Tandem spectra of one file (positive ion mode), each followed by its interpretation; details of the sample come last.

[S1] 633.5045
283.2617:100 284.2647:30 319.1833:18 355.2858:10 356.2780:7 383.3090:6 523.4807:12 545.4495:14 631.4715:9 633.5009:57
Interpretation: Ion formula probably C37H70NaO6+. RT 12.2 min.
Peak assignments: 283.2617: C18H35O2+ | 523.4807: C35H64NaO+ | 545.4495: C33H62NaO4+ loss of C4H8O2 | 633.5009: precursor

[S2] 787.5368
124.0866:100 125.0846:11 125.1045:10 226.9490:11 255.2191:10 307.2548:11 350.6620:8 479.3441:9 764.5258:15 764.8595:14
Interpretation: By mass alone: 124.0866 C6H10N3+. RT 12.7 min.

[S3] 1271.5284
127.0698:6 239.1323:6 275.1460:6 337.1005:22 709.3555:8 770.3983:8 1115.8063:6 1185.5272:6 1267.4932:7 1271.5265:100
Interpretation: Precursor loses C3H2O3 to 1185.5272. RT 6.6 min.

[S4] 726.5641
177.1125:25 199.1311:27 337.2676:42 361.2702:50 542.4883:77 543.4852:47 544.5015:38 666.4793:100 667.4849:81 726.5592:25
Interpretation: Ion formula probably C45H76NO6+. Another ion of the same compound would help confirm this. RT 9.0 min.

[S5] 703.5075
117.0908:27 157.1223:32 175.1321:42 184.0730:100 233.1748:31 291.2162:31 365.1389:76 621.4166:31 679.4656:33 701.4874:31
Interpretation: By mass alone: 157.1223 C9H17O2+, 117.0908 C6H13O2+. RT 10.1 min.

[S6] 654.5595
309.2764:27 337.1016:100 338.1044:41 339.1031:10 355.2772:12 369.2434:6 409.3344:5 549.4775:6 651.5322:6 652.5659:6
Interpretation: Ion formula probably C37H77NNaO6+. Another ion of the same compound would help confirm this. RT 12.1 min.

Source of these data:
Organism or sample type: Homo sapiens
Acquired on: maXis
Study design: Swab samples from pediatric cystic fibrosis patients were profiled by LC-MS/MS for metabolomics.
Clinical group: pediatric cystic fibrosis
Method: maXis LC-MS/MS
Project: Pediatric CF samples
MassIVE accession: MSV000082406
